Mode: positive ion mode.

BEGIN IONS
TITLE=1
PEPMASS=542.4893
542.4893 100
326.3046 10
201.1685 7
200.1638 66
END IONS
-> Tentative composition C31H64N3O4+. (p = 0.58). It comes off at 450 s.
Peak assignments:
542.4893: C31H64N3O4+ precursor
326.3046: C20H40NO2+
200.1638: C11H22NO2+

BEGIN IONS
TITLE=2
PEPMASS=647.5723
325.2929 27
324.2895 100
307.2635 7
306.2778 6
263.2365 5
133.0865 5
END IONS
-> Tentative composition C40H75N2O4+. (p = 0.62). It comes off at 464 s.
Peak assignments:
324.2895: C20H38NO2+
307.2635: C20H35O2+
263.2365: C18H31O+

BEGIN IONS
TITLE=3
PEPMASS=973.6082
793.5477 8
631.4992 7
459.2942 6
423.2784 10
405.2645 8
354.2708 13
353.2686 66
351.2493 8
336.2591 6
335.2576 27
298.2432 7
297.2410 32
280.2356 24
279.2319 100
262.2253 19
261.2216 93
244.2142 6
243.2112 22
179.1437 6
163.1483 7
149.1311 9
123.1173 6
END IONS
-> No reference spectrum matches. No confident formula. By mass alone: 163.1483 C12H19+, 123.1173 C9H15+. It comes off at 526 s.

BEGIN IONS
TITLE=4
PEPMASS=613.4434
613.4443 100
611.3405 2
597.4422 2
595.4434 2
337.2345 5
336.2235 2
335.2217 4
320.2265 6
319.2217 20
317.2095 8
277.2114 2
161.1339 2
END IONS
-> Tentative composition C36H62NaO6+. This scan alone may not settle the call. It comes off at 557 s.

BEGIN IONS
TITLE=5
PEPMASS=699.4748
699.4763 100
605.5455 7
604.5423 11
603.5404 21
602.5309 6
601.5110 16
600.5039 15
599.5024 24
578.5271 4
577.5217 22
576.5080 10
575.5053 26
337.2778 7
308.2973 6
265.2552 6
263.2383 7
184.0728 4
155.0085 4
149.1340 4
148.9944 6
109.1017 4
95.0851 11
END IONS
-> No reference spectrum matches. No confident formula. By mass alone: 109.1017 C8H13+, 95.0851 C7H11+. It comes off at 573 s.

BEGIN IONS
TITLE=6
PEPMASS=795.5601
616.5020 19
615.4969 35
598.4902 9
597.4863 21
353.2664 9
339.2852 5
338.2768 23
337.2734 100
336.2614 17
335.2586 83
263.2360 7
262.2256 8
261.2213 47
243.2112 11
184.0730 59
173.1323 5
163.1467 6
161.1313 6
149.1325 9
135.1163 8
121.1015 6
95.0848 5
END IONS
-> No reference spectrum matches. No confident formula. Neutral losses: C6H12O6 to 615.4969. By mass alone: 173.1323 C13H17+, 149.1325 C11H17+, 135.1163 C10H15+, 121.1015 C9H13+. It comes off at 578 s.

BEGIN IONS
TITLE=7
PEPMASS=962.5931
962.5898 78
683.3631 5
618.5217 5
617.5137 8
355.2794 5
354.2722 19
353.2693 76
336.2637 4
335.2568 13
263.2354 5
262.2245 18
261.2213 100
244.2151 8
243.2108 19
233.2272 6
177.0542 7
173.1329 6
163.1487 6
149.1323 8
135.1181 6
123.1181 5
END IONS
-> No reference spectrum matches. No confident formula. By mass alone: 173.1329 C13H17+, 149.1323 C11H17+. It comes off at 600 s.

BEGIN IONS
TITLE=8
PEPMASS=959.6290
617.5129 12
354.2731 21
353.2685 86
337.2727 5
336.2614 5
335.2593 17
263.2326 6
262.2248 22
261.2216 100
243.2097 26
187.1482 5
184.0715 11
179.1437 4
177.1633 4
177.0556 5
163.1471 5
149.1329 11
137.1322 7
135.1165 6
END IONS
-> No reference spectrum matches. No confident formula. By mass alone: 149.1329 C11H17+, 137.1322 C10H17+, 135.1165 C10H15+. It comes off at 601 s.

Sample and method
Source given for the study: food metagenome
Acquired on: maXis
Sample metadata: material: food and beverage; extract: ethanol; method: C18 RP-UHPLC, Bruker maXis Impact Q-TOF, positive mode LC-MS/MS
Dataset: Global Foodomics dataset 3500
